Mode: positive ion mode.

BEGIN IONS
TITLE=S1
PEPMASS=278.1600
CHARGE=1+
81.0711 78 C6H9+
84.9609 78
89.0606 52 C4H9O2+
101.0610 45 C5H9O2+
111.0385 66
111.0455 248
123.1180 146 C9H15+
129.0556 64 C6H9O3+
143.0948 41
145.0508 53 C6H9O4+
149.0233 772 C8H5O3+
155.0703 830
156.0752 45
173.0807 853 C8H13O4+
200.9202 65
202.1090 78 C9H16NO4+ (loss of C3H8O2)
213.9257 166
217.1105 188
218.9307 52
219.0590 40
246.9267 49
254.9149 53
255.8813 42
256.9109 72
261.1331 999 C12H21O6+ (loss of NH3)
262.1407 230
END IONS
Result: [M+NH4]+ of C12H20O6; best candidate, uncertain: 1,4,7,10-tetraoxacyclohexadecane-11,16-dione, O=C1CCCCC(=O)OCCOCCOCCO1. Estimated probability 0.57. Retention 165 s.
Structure candidates for C12H20O6 [M+NH4]+, most likely first: 1,4,7,10-tetraoxacyclohexadecane-11,16-dione, O=C1CCCCC(=O)OCCOCCOCCO1 57%; something else 43%

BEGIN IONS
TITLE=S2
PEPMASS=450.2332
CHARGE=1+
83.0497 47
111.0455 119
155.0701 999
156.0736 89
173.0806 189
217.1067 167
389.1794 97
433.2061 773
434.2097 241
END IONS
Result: Best ion formula, uncertain: C20H36NO10+. A better scan would help confirm this. Retention 166 s.

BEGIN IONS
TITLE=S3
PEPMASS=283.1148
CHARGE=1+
81.0710 21 C6H9+
89.0603 106 C4H9O2+
123.1181 19 C9H15+
133.0873 48 C6H13O3+
143.0954 12
147.8240 12
149.0723 20
152.0579 24
202.1095 55
220.0808 17
239.1523 50
283.1146 999 C12H20NaO6+ (precursor)
END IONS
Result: Likely formula C12H20O6 ([M+Na]+, ion C12H20NaO6+). Another ion of the same compound would help confirm this. Estimated probability 0.82. Retention 166 s.

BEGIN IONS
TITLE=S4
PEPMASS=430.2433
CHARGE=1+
81.0712 81
84.0820 72 C5H10N+ tetrahydropyridinium (piperidine type)
102.0927 121 C5H12NO+
115.0391 100 C5H7O3+
123.1168 281 C9H15+
159.0650 274 C7H11O4+
216.1228 999 C10H18NO4+
217.1263 147
242.1392 41 C12H20NO4+
430.2426 338 C21H36NO8+ (precursor)
END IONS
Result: [M+H]+ of C21H35NO8, probably COC(=O)CCC(=O)OCCN1C(C)(C)CC(OC(=O)CCC(=O)OC)CC1(C)C. Estimated probability 0.78. Retention 167 s.
Structure candidates for C21H35NO8 [M+H]+, most likely first: COC(=O)CCC(=O)OCCN1C(C)(C)CC(OC(=O)CCC(=O)OC)CC1(C)C 78%; something else 22%

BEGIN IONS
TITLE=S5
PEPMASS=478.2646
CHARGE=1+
87.1227 48
88.0770 54
98.9886 56
111.0377 51
111.0448 153 C6H7O2+
117.1574 53
155.0703 981
156.0750 68
164.9379 60
173.0831 276
216.9223 51
217.1089 80 C10H17O5+
255.0093 58
389.1887 270
433.2060 999 C18H34NaO10+ (loss of C2H7N)
434.2189 251
478.2653 627 C20H41NNaO10+ (precursor)
END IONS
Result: Best ion formula, uncertain: C20H41NNaO10+. Another ion of the same compound would help confirm this. Estimated probability 0.90. Retention 167 s.

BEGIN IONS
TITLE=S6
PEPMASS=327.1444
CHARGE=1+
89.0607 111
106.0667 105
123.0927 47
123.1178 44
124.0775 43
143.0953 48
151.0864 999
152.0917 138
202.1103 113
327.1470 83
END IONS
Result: Best ion formula, uncertain: C16H23O7+. Another ion of the same compound would help confirm this. Much of the strong signal is not assigned to this ion. Retention 170 s.

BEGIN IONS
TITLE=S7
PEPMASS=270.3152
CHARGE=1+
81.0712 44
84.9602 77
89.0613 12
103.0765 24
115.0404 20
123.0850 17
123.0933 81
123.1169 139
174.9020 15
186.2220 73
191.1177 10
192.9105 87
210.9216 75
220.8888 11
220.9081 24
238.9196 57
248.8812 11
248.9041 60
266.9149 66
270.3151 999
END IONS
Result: Best ion formula, uncertain: C18H40N+. A better scan would help confirm this. Retention 171 s.

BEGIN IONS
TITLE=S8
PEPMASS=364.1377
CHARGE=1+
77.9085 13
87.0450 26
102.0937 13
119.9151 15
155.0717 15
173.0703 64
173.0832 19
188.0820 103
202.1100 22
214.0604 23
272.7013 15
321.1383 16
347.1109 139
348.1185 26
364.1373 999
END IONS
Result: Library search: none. Formula: undetermined. Precursor loses NH3 to 347.1109. Low-mass fragments fit 87.0450 C4H7O2+. Retention 174 s.

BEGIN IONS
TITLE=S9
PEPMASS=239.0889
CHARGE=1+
84.9605 83
89.0602 478 C4H9O2+
102.9714 44
102.9884 38
109.1013 37 C8H13+
114.0924 46
133.0774 35
133.0871 181 C6H13O3+
138.8546 47
181.0845 39 C8H14NaO3+ (loss of C2H2O2)
194.9466 179
195.1249 96
216.9679 58
217.9630 156
239.0886 999 C10H16NaO5+ (precursor)
END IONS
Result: [M+Na]+ of C10H16O5; best candidate, uncertain: Lactone G (AA-DEG), O=C1CCCCC(=O)OCCOCCO1. Another ion of the same compound would help confirm this. Estimated probability 0.58. Retention 174 s.

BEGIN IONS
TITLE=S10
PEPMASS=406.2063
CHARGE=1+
83.0498 50 C5H7O+
129.0921 51 C7H13O2+
155.0702 610
172.8152 47
173.0809 399 C8H13O4+
217.1088 104 C10H17O5+
249.0304 50
389.1803 999 C18H29O9+ (loss of NH3)
390.1920 231 C18H30O9+•
END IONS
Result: Best ion formula, uncertain: C18H32NO9+. A better scan would help confirm this. Estimated probability 0.72. Retention 178 s.
Structure candidates for C18H28O9 [M+NH4]+, most likely first: 1,4,7,14,17-pentaoxacyclotricosane-8,13,18,23-tetrone, O=C1CCCCC(=O)OCCOC(=O)CCCCC(=O)OCCOCCO1 39%; something else 61%

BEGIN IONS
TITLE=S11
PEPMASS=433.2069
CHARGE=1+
83.0496 71 C5H7O+
111.0442 143 C6H7O2+
127.0753 47 C7H11O2+
129.0546 53 C6H9O3+
155.0701 999
156.0734 103
173.0806 211 C8H13O4+
217.1067 162 C10H17O5+
389.1800 80 C18H29O9+ (loss of C2H4O)
433.2063 334 C20H33O10+ (precursor)
END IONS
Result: [M+H]+ of C20H32O10; best candidate, uncertain: 1,4,7,14,17,20-hexaoxacyclohexacosane-8,13,21,26-tetrone, O=C1CCCCC(=O)OCCOCCOC(=O)CCCCC(=O)OCCOCCO1. Estimated probability 0.67. Retention 180 s.
Structure candidates for C20H32O10 [M+H]+, most likely first: 1,4,7,14,17,20-hexaoxacyclohexacosane-8,13,21,26-tetrone, O=C1CCCCC(=O)OCCOCCOC(=O)CCCCC(=O)OCCOCCO1 67%; something else 33%

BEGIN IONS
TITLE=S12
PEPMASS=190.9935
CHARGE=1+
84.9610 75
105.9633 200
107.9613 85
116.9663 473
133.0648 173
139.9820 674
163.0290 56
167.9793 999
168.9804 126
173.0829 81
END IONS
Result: Reads as inorganic or metal-containing ion. Estimated probability 0.80. Retention 182 s.

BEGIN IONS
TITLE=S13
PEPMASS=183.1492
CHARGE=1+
85.0652 87 C5H9O+ (loss of C5H10N2)
100.0760 52 C5H10NO+ (loss of C5H9N)
113.9638 222
131.9741 131
156.1381 999 C9H18NO+ (loss of HCN)
157.1417 118
159.9690 48
183.1490 146 C10H19N2O+ (precursor)
END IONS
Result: Likely formula C10H18N2O ([M+H]+, ion C10H19N2O+). A better scan would help confirm this. Estimated probability 0.83. Retention 183 s.

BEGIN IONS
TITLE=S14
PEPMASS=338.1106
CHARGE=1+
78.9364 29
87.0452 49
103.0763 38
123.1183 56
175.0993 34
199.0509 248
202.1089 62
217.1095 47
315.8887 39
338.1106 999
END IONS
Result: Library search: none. Formula: undetermined. Low-mass fragments fit 103.0763 C5H11O2+, 87.0452 C4H7O2+. Retention 185 s.

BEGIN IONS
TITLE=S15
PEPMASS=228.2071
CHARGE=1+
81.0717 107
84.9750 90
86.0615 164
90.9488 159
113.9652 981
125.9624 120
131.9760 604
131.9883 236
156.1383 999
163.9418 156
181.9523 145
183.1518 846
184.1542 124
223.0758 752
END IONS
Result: Best ion formula, uncertain: C12H26N3O+. A better scan would help confirm this. Retention 189 s.

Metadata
Organism or sample type: Homo sapiens
Acquired on: Q Exactive
Study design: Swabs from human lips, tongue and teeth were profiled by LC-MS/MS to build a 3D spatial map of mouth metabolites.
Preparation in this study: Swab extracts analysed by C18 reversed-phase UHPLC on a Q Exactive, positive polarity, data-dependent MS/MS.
Method: C18 RP-UHPLC, Q Exactive, positive mode
Material: mouth swab
Study: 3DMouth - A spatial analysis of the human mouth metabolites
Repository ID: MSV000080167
